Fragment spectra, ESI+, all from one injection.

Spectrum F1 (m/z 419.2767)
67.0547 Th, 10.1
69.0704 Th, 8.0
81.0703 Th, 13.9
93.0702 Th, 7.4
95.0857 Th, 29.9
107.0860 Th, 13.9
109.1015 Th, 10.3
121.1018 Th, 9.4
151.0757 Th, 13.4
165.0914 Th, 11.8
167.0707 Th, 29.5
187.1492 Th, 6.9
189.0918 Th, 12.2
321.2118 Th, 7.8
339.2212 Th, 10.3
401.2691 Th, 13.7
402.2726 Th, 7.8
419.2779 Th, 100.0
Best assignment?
Ion formula probably C23H40NaO5+. This scan alone may not settle the call. Retention time: 6.0 min.

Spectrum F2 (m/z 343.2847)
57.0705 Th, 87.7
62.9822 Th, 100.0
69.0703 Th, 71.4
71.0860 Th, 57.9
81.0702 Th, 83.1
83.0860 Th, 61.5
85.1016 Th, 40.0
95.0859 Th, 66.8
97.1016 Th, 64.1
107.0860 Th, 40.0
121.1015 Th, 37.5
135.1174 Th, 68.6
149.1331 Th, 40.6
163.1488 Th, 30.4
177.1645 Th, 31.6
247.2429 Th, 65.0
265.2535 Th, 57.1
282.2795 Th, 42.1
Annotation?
Ion formula C20H39O4+; adduct and structure open. Retention time: 6.6 min.

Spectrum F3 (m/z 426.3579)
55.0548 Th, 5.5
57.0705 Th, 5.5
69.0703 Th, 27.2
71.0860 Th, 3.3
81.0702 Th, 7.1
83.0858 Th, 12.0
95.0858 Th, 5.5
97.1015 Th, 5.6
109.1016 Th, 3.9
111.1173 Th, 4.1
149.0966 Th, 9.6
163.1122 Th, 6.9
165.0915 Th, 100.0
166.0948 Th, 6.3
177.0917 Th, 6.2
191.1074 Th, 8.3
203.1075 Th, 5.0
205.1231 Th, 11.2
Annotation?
Ion formula probably C25H48NO4+. This scan alone may not settle the call. Retention time: 6.8 min.

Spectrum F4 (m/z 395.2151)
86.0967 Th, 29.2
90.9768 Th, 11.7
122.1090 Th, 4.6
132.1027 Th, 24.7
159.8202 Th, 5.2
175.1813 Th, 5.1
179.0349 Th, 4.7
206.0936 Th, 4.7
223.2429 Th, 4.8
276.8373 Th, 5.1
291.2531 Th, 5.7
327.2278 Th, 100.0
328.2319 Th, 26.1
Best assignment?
Fragments with one fitting formula: 132.1027 C6H14NO2+, 86.0967 C5H12N+. Possible markers: 86.0967 (leucine or isoleucine immonium). Retention time: 7.0 min.

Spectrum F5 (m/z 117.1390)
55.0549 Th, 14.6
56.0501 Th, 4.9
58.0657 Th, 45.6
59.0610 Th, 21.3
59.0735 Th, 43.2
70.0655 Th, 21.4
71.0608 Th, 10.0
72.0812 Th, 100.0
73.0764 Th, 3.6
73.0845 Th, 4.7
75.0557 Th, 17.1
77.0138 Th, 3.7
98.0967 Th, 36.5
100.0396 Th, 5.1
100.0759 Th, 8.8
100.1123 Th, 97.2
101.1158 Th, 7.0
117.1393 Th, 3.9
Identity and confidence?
Ion formula probably C6H17N2+. The call may need more than this one scan. Retention time: 7.4 min.

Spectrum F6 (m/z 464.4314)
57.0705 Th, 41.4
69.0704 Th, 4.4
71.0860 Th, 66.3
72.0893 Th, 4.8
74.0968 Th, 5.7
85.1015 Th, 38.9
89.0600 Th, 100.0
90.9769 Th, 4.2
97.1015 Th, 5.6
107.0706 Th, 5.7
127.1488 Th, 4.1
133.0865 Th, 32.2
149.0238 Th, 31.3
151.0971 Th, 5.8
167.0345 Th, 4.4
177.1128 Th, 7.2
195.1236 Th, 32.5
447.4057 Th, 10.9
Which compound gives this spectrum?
Tentatively 2-[2-[2-(2-octadecoxyethoxy)ethoxy]ethoxy]ethanol, CCCCCCCCCCCCCCCCCCOCCOCCOCCOCCO or a related isomer (C26H54O5, [M+NH4]+). Retention time: 7.7 min.
Possible structures for C26H54O5 [M+NH4]+ (probability): 2-[2-[2-(2-octadecoxyethoxy)ethoxy]ethoxy]ethanol, CCCCCCCCCCCCCCCCCCOCCOCCOCCOCCO: 42%; something else: 58%

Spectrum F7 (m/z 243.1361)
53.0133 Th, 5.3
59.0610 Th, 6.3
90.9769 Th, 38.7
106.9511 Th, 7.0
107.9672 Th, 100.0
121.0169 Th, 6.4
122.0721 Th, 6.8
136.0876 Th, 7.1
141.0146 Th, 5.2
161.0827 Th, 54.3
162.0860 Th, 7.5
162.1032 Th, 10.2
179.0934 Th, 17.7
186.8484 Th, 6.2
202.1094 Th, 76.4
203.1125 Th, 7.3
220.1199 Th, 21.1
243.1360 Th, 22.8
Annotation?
Ion formula C12H15N6+; adduct and structure open. This ion alone may not settle the call. Much of the strong signal is not assigned to this ion. Retention time: 7.7 min.

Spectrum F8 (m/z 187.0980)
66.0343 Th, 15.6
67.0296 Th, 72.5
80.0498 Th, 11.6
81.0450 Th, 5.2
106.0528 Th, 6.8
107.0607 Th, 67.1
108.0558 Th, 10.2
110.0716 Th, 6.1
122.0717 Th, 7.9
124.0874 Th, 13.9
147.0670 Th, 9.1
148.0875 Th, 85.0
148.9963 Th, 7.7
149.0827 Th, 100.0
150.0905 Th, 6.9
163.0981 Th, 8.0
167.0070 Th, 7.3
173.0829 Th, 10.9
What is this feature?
Ion formula probably C10H11N4+. Retention time: 7.9 min.

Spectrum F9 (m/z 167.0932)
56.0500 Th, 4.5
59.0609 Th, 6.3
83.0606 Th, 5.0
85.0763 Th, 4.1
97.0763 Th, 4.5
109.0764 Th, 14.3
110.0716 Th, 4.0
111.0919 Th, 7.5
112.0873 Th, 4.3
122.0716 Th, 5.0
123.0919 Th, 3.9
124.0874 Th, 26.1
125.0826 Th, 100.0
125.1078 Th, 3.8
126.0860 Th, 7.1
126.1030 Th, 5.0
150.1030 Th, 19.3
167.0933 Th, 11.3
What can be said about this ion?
Likely formula C7H10N4O ([M+H]+, ion C7H11N4O+). Retention time: 7.9 min.
Possible structures for C7H10N4O [M+H]+ (probability): CC(=O)Nc1nc(C)nc(C)n1 (in silico): 9%; CC(=O)Nc1nnc(C)c(C)n1 (in silico): 5%; N-(4-amino-2-methylpyrimidin-5-yl)acetamide, CC(=O)Nc1cnc(C)nc1N: 4%; something else: 82%

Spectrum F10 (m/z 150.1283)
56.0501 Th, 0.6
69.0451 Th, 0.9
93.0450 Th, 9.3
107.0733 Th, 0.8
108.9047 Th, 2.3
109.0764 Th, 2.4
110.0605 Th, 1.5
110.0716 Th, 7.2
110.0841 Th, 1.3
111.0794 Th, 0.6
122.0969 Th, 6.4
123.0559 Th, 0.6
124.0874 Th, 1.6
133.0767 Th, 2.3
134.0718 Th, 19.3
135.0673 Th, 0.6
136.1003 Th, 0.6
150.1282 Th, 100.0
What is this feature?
Ion formula probably C10H16N+. Retention time: 8.3 min.

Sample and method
Species: Homo sapiens
Mass spectrometer: Q Exactive
Run details: extract: methanol-water (1:1); material: feces; treatment: omnivore diet; method: Q Exactive, C18 reverse phase, positive mode; material form: aqueous
Study: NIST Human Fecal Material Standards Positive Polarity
